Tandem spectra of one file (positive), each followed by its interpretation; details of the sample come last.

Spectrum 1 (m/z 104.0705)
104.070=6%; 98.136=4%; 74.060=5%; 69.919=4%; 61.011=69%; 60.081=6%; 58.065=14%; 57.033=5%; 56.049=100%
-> Likely formula C4H9NO2 ([M+H]+, ion C4H10NO2+). (p = 0.86). RT 8 s. CE 50.
Annotated peaks: 56.049: C3H6N+ (loss of CH4O2); 57.033: C3H5O+ (loss of CH5NO); 58.065: C3H8N+ (loss of CH2O2); 60.081: C3H10N+ (loss of CO2); 74.060: C3H8NO+ (loss of CH2O); 104.070: precursor
Chance of each structure for C4H9NO2 [M+H]+: (3-aminooxetan-3-yl)methanol, NC1(CO)COC1 (0.11); other (0.89)

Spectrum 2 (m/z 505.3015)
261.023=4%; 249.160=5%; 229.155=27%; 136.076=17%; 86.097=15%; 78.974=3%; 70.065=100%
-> Tentatively CCC(C)C(NC(=O)C1CCCN1C(=O)C(NC(=O)C(N)Cc1ccc(O)cc1)C(C)CC)C(=O)O or a related isomer (C26H40N4O6, [M+H]+). (p = 0.52). RT 62 s. CE 50.
Annotated peaks: 70.065: C4H8N+; 86.097: C5H12N+; 136.076: C8H10NO+; 229.155: C11H21N2O3+; 249.160: C14H21N2O2+

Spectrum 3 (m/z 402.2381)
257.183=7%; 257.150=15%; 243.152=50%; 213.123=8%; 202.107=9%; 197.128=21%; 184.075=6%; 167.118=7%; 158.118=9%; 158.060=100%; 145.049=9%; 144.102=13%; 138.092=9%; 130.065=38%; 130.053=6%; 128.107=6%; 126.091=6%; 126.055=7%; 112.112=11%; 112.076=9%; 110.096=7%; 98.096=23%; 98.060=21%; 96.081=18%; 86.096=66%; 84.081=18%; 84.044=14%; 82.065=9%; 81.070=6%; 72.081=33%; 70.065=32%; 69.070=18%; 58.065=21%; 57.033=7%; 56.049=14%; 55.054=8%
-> Small ions: 167.118 C9H15N2O+, 158.118 C8H16NO2+, 145.049 C6H9O4+, 144.102 C7H14NO2+, 138.092 C8H12NO+, 130.065 C9H8N+, 128.107 C7H14NO+, 126.091 C7H12NO+, 126.055 C6H8NO2+, 112.112 C7H14N+, 112.076 C6H10NO+, 110.096 C7H12N+, 98.096 C6H12N+, 98.060 C5H8NO+, 96.081 C6H10N+, 86.096 C5H12N+, 84.081 C5H10N+, 84.044 C4H6NO+, 82.065 C5H8N+, 81.070 C6H9+, 72.081 C4H10N+, 70.065 C4H8N+, 69.070 C5H9+, 58.065 C3H8N+, 57.033 C3H5O+, 56.049 C3H6N+, 55.054 C4H7+. Commonly read as 130.065 (indole methylene), 84.081 (lysine or pipecolate immonium), 70.065 (proline immonium), though other structures fit. The spectrum may be mixed. RT 101 s. CE 50.

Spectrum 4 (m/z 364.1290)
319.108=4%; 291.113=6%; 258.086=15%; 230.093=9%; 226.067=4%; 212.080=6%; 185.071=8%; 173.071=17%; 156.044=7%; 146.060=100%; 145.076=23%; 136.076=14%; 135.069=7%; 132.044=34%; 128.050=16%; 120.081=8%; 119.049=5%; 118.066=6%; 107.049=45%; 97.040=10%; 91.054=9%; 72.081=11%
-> Likely formula C20H17N3O4 ([M+H]+, ion C20H18N3O4+). (p = 0.82). RT 107 s. CE 50.
Annotated peaks: 72.081: C4H10N+; 91.054: C7H7+; 97.040: C4H5N2O+; 107.049: C7H7O+; 118.066: C8H8N+; 119.049: C8H7O+; 120.081: C8H10N+; 128.050: C9H6N+; 132.044: C8H6NO+; 136.076: C8H10NO+; 145.076: C9H9N2+; 146.060: C9H8NO+; 156.044: C10H6NO+; 173.071: C10H9N2O+; 185.071: C11H9N2O+; 230.093: C12H12N3O2+; 258.086: C13H12N3O3+; 291.113: C18H15N2O2+ (loss of C2H3NO2); 319.108: C19H15N2O3+ (loss of CH3NO)

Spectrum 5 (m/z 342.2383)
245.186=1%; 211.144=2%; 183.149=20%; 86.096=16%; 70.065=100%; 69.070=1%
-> Tentatively diprotin A, CCC(C)C(N)C(=O)N1CCCC1C(=O)NC(C(=O)O)C(C)CC or a related isomer (C17H31N3O4, [M+H]+). Class: Carboxylic acids and derivatives. (p = 0.60). RT 116 s. CE 50.
Annotated peaks: 70.065: C4H8N+; 86.096: C5H12N+; 183.149: C10H19N2O+
Chance of each structure for C17H31N3O4 [M+H]+: diprotin A, CCC(C)C(N)C(=O)N1CCCC1C(=O)NC(C(=O)O)C(C)CC (0.60); Ile-Pro-Leu, CCC(C)C(N)C(=O)N1CCCC1C(=O)NC(CC(C)C)C(=O)O (0.04); Leu-Pro-Ile, CCC(C)C(NC(=O)C1CCCN1C(=O)C(N)CC(C)C)C(=O)O (0.03); other (0.33)

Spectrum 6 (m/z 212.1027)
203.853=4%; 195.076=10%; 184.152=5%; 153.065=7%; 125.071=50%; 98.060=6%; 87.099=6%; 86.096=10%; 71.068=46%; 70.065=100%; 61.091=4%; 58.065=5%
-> Small ions: 153.065 C7H9N2O2+, 125.071 C6H9N2O+, 98.060 C5H8NO+, 86.096 C5H12N+, 70.065 C4H8N+, 58.065 C3H8N+. Commonly read as 70.065 (proline immonium), though other structures fit. RT 131 s. CE 50.

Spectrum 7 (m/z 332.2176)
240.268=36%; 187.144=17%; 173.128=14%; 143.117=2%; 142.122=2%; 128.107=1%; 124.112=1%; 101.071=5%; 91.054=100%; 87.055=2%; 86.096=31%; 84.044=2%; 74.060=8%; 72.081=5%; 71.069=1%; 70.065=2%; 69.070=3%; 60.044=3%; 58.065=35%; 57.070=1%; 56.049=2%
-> Likely formula C15H29N3O5 ([M+H]+, ion C15H30N3O5+). This scan alone may not settle the call. (p = 0.92). RT 162 s. CE 50.
Annotated peaks: 58.065: C3H8N+; 72.081: C4H10N+; 74.060: C3H8NO+; 86.096: C5H12N+; 91.054: C7H7+; 101.071: C4H9N2O+; 173.128: C8H17N2O2+; 187.144: C9H19N2O2+
Chance of each structure for C15H29N3O5 [M+H]+: Ile-Thr-Val, CCC(C)C(N)C(=O)NC(C(=O)NC(C(=O)O)C(C)C)C(C)O (0.45); Leu-Thr-Val, CC(C)CC(N)C(=O)NC(C(=O)NC(C(=O)O)C(C)C)C(C)O (0.07); other (0.48)

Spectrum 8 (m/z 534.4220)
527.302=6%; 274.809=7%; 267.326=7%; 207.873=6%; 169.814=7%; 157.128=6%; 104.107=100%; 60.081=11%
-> Small ions: 104.107 C5H14NO+, 60.081 C3H10N+. Commonly read as 104.107 (choline), though other structures fit. RT 209 s. CE 50.

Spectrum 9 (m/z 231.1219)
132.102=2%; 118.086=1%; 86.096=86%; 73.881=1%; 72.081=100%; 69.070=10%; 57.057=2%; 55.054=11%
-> Small ions: 86.096 C5H12N+, 72.081 C4H10N+, 69.070 C5H9+, 55.054 C4H7+. Commonly read as 86.096 (leucine or isoleucine immonium), though other structures fit. The spectrum may be mixed. RT 226 s. CE 50.

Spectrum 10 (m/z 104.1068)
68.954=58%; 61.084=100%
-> Ion formula C5H14NO+; adduct and structure open. This ion alone may not settle the call. Some main peaks are unassigned, so the spectrum may be mixed. RT 249 s. CE 50.

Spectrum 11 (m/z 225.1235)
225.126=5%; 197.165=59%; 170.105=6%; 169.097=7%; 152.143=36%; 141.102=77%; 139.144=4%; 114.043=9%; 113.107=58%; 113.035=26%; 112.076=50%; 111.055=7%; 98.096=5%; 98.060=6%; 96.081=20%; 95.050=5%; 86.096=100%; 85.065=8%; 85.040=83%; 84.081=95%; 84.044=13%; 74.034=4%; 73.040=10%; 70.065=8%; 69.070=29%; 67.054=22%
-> Best ion formula, uncertain: C11H17N2O3+. (p = 0.58) The spectrum may be mixed. RT 260 s. CE 50.
Annotated peaks: 67.054: C5H7+; 69.070: C5H9+; 70.065: C4H8N+; 73.040: C2H5N2O+; 84.044: C4H6NO+; 84.081: C5H10N+; 85.040: C3H5N2O+; 85.065: C5H9O+; 86.096: C5H12N+; 95.050: C6H7O+; 96.081: C6H10N+; 98.060: C5H8NO+; 98.096: C6H12N+; 111.055: C5H7N2O+; 112.076: C6H10NO+; 113.035: C4H5N2O2+; 113.107: C6H13N2+; 141.102: C7H13N2O+ (loss of C4H4O2); 169.097: C8H13N2O2+ (loss of C3H4O)

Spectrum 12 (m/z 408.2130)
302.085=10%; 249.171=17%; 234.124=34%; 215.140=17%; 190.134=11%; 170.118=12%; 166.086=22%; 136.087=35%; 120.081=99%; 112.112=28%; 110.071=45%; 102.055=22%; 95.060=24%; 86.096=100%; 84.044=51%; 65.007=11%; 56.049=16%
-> Likely formula C20H29N3O6 ([M+H]+, ion C20H30N3O6+). Class: Polypeptides. (p = 0.99). RT 340 s. CE 50.
Annotated peaks: 56.049: C3H6N+; 84.044: C4H6NO+; 86.096: C5H12N+; 95.060: C5H7N2+; 102.055: C4H8NO2+; 110.071: C5H8N3+; 112.112: C7H14N+; 120.081: C8H10N+; 136.087: C7H10N3+; 166.086: C9H12NO2+; 170.118: C9H16NO2+; 190.134: C11H16N3+; 215.140: C10H19N2O3+; 234.124: C12H16N3O2+; 249.171: C15H23NO2+•
Chance of each structure for C20H29N3O6 [M+H]+: Glu-Leu-Phe, CC(C)CC(NC(=O)C(N)CCC(=O)O)C(=O)NC(Cc1ccccc1)C(=O)O (0.16); Glu-Ile-Phe, CCC(C)C(NC(=O)C(N)CCC(=O)O)C(=O)NC(Cc1ccccc1)C(=O)O (0.11); other (0.73)

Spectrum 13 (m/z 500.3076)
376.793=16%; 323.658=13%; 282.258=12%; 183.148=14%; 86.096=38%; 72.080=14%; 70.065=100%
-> Small ions: 86.096 C5H12N+, 72.080 C4H10N+, 70.065 C4H8N+. Commonly read as 86.096 (leucine or isoleucine immonium), 70.065 (proline immonium), though other structures fit. RT 360 s. CE 50.

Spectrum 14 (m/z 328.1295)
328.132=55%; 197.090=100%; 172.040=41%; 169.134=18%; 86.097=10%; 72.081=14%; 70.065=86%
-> Small ions: 86.097 C5H12N+, 72.081 C4H10N+, 70.065 C4H8N+. Commonly read as 70.065 (proline immonium), though other structures fit. RT 365 s. CE 50.

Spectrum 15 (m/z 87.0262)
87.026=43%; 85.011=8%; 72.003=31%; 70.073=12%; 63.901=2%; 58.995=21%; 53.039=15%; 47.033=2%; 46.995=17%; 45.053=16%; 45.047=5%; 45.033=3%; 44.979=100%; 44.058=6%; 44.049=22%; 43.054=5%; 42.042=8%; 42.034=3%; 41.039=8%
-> Best ion formula, uncertain: C4H7S+. May be an in-source fragment. (p = 0.53). RT 368 s. CE 50.
Annotated peaks: 41.039: C3H5+ (loss of CH2S); 43.054: C3H7+ (loss of CS); 44.979: CHS+ (loss of C3H6); 46.995: CH3S+ (loss of C3H4); 53.039: C4H5+ (loss of H2S); 58.995: C2H3S+ (loss of C2H4); 87.026: precursor

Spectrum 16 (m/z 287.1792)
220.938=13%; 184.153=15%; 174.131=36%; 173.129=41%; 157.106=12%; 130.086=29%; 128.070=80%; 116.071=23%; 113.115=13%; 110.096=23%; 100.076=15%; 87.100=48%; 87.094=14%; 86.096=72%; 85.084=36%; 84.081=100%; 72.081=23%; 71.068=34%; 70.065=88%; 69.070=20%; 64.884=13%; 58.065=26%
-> Best ion formula, uncertain: C13H24N3O4+. The selected precursor is its M+1 isotope peak. (p = 0.81) The spectrum may be mixed. RT 394 s. CE 50.

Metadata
Organism or sample type: Escherichia coli
MS platform: Thermo Orbitrap Exploris 240
Material: culture supernatant
Treatment: untreated growth control
Time: 4 h
Strain: clinical isolate
Data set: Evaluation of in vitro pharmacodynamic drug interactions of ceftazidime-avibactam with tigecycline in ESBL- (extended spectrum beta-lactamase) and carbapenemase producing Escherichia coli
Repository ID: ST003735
